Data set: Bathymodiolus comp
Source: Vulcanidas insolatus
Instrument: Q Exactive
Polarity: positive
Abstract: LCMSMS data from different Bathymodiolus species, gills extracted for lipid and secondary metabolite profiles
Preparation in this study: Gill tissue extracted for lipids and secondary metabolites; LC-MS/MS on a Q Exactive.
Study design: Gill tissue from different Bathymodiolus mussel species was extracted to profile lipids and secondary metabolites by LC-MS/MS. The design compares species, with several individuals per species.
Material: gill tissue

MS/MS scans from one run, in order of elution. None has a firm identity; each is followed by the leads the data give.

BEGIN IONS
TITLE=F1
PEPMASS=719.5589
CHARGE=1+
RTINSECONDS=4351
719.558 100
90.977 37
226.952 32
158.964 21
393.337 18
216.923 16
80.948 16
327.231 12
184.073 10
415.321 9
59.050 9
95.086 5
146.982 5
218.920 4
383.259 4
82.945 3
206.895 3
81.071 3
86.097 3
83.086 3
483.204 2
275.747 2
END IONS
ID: Tentative composition C45H76NaO5+.

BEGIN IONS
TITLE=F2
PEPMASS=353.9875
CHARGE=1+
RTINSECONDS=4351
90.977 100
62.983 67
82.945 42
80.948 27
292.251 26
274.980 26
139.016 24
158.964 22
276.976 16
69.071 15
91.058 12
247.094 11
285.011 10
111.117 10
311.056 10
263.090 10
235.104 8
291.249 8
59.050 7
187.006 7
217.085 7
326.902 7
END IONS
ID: Likely inorganic or metal-containing ion. Estimated probability 0.80.

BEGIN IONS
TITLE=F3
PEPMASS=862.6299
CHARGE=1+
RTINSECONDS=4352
146.982 100 C2H5NaO4P+
679.563 50 C43H76NaO4+
86.097 33 C5H12N+
657.582 16
680.567 11
367.320 6 C21H44NaO3+
95.086 5 C7H11+
81.070 4 C6H9+
90.977 4
658.584 4
109.101 3
493.270 3
83.086 3
END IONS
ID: Tentative composition C48H90NNaO8P+. Estimated probability 0.64.

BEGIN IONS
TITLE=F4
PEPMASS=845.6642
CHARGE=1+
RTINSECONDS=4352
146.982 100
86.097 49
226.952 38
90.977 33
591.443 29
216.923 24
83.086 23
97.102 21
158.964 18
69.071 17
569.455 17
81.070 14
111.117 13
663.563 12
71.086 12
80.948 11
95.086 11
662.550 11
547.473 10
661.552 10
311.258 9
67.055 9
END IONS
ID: Fragments with one fitting formula: 111.117 C8H15+, 97.102 C7H13+, 95.086 C7H11+, 86.097 C5H12N+, 83.086 C6H11+, 81.070 C6H9+, 71.086 C5H11+, 69.071 C5H9+, 67.055 C5H7+.

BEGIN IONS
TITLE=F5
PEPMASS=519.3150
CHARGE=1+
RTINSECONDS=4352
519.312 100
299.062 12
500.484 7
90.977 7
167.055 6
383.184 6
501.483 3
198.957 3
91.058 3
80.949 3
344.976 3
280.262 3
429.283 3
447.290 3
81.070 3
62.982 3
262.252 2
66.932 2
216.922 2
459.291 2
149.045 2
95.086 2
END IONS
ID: Fragments with one fitting formula: 95.086 C7H11+, 81.070 C6H9+.

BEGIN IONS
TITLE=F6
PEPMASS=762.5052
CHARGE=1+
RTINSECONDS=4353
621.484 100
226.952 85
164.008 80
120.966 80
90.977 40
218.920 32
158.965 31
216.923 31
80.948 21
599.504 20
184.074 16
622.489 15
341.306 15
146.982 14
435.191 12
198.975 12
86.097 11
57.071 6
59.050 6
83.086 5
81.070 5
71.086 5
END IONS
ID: Tentative composition C41H74NNaO8P+. Much of the strong signal is not assigned to this ion.

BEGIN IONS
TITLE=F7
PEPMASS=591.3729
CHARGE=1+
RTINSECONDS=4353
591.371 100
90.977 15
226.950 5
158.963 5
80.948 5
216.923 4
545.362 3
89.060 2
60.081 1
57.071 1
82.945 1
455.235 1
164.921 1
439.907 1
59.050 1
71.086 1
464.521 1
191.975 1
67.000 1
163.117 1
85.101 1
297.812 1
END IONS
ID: Fragments with one fitting formula: 89.060 C4H9O2+, 85.101 C6H13+, 71.086 C5H11+, 60.081 C3H10N+, 59.050 C3H7O+, 57.071 C4H9+.

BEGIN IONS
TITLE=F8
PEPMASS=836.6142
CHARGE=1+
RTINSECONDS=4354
146.982 100 C2H5NaO4P+
653.547 36
86.097 32 C5H12N+
631.567 17
184.074 9
654.551 8
90.977 6
652.535 5
226.951 5
632.570 4
95.086 4
341.303 4
216.923 4
109.101 3
81.070 3
END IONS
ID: Likely formula C46H88NO8P ([M+Na]+, ion C46H88NNaO8P+). Likely class: Glycerophospholipids. Estimated probability 0.88.
